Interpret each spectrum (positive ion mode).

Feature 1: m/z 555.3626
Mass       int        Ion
423.292    1.000
298.154    0.742
341.198    0.241      C18H29O6+
216.072    0.206      C5H14NO8+
166.132    0.050
546.734    0.043
Annotation: Likely formula C29H50N2O8 ([M+H]+, ion C29H51N2O8+). A better scan would help confirm this. Confidence 0.79. RT = 3.4 min

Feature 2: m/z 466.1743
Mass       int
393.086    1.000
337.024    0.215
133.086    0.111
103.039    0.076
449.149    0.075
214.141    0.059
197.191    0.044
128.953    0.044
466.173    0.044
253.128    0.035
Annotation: Fragments with one fitting formula: 103.039 C4H7O3+. Tentative formulas, best first: C26H25N3NaO4+ (score 0.10, explains 87%). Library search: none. RT = 2.9 min

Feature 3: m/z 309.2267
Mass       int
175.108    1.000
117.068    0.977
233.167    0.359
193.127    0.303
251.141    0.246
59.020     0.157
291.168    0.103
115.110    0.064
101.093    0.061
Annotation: Composition C15H33O6+; not identified further. A better scan would help confirm this. Much of the strong signal is not assigned to this ion. RT = 2.9 min

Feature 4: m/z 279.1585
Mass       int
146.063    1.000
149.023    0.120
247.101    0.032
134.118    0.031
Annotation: Composition C16H23O4+; not identified further. A better scan would help confirm this. Much of the strong signal is not assigned to this ion. RT = 2.9 min

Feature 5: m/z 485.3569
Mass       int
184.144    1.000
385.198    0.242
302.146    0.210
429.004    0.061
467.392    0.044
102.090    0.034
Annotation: Tentative composition C26H49N2O6+. A better scan would help confirm this. Much of the strong signal is not assigned to this ion. RT = 3.4 min

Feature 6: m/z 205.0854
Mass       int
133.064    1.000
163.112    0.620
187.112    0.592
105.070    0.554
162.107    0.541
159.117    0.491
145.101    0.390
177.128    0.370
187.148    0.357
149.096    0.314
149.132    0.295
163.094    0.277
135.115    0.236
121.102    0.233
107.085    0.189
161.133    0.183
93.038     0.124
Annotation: Composition C12H13O3+; not identified further. A better scan would help confirm this. RT = 3.2 min

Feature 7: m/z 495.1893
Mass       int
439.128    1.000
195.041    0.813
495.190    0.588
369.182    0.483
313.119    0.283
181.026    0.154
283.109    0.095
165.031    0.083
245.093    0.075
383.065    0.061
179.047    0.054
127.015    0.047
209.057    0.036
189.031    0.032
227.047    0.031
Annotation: Mass differences fit C4H8 to 439.128. Tentative formulas, best first: C21H37O9P2+ (score 0.10, explains 100%). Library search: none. RT = 3.8 min

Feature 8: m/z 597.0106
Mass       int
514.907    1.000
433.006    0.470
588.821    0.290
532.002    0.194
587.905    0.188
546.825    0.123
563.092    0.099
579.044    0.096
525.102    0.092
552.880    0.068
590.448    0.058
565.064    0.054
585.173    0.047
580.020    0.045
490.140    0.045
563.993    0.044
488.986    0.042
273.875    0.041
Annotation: Likely salt cluster ion: C14H21O14Na8+. A better scan would help confirm this. Confidence 0.92. RT = 2.8 min

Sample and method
Species: Homo sapiens
Acquired on: LTQ Velos ETD
Run details: material: cerebrospinal fluid; clinical group: reference population (no known metabolic disease); method: lipidomics LC-MS/MS positive mode
Dataset: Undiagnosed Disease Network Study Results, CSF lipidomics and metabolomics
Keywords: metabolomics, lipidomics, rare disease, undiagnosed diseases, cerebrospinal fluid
